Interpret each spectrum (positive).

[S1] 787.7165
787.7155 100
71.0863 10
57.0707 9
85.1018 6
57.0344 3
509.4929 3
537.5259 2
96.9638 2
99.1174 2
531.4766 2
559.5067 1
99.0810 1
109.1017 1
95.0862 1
Ion formula probably C49H96NaO5+. tR 22.5 min. Energy setting: 27.5.

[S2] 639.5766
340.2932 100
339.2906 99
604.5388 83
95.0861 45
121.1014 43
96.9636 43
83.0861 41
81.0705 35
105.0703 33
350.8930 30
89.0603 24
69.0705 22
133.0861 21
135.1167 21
Composition C39H76NO5+; not identified further. The selected precursor is its M+1 isotope peak. tR 35.0 min. Energy setting: 27.5.

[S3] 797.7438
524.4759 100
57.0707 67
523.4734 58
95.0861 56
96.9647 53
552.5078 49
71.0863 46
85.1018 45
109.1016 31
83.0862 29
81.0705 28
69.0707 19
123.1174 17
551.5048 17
Composition C49H98NO6+; not identified further. Likely class: Glycerolipids. The selected precursor is its M+1 isotope peak. Confidence 0.97. tR 21.5 min. Energy setting: 27.5.

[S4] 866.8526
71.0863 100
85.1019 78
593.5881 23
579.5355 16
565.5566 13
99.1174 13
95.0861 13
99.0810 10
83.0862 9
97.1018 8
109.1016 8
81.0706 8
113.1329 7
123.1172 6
Fragments: 593.5881 C39H77O3+, 565.5566 C37H73O3+, 85.1019 C6H13+, 71.0863 C5H11+. Ion formula probably C55H112NO5+. tR 25.6 min. Energy setting: 27.5.

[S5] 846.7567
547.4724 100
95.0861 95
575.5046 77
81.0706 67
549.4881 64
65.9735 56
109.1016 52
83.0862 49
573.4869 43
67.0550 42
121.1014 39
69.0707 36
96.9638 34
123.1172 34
Fragments: 575.5046 C37H67O4+, 109.1016 C8H13+, 95.0861 C7H11+, 83.0862 C6H11+, 81.0706 C6H9+, 67.0550 C5H7+. Composition C53H100NO6+; not identified further. Likely class: Glycerolipids. Confidence 1.00. tR 33.2 min. Energy setting: 27.5.

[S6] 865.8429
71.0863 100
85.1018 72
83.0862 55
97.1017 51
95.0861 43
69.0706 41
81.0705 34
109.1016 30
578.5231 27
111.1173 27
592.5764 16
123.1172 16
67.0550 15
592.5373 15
Ion formula probably C55H110NO5+. tR 24.1 min. Energy setting: 27.5.

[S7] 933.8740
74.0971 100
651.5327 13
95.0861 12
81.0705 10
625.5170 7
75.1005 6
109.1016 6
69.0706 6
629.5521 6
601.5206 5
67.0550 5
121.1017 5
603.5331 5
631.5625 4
Fragments with one fitting formula: 95.0861 C7H11+, 81.0705 C6H9+, 74.0971 C4H12N+. tR 21.6 min. Energy setting: 27.5.

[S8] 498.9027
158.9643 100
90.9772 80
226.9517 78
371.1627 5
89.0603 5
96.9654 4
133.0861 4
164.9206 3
Reads as salt cluster ion (C7H3O10F6Na6+). Confidence 0.96. tR 26.3 min. Energy setting: 27.5.

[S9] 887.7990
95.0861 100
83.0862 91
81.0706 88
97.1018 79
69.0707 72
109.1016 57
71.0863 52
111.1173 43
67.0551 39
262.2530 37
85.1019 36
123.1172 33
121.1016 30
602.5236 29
Ion formula probably C57H105O6+. tR 21.8 min. Energy setting: 27.5.

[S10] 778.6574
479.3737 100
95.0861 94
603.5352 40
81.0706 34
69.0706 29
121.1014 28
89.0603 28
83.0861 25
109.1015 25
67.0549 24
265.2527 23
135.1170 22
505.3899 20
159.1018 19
Peaks explained: 479.3737 C29H51O5+, 109.1015 C8H13+, 95.0861 C7H11+, 83.0861 C6H11+, 81.0706 C6H9+, 69.0706 C5H9+. Ion formula probably C47H88NO7+. tR 33.2 min. Energy setting: 27.5.

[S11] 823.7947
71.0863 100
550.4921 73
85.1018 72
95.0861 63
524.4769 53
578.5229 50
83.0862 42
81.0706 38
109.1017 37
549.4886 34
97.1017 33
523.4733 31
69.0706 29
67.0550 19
Fragments with one fitting formula: 95.0861 C7H11+, 85.1018 C6H13+, 71.0863 C5H11+. tR 22.5 min. Energy setting: 27.5.

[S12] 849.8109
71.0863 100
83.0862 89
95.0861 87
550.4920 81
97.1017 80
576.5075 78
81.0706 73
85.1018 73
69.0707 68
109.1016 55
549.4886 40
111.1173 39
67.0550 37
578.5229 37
Ion formula probably C54H106NO5+. The spectrum may be mixed. tR 22.5 min. Energy setting: 27.5.

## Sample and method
Organism: Homo sapiens
MS platform: Thermo Q Exactive Orbitrap
Run details: extract: hexane phase (neutral lipids); material: adipose tissue; clinical group: healthy; extraction phase: HEX; chromatography: Reversed phase; Thermo Accucore C18 (150 x 2.1mm,2.6um); sample source: Abdominal WAT
Dataset: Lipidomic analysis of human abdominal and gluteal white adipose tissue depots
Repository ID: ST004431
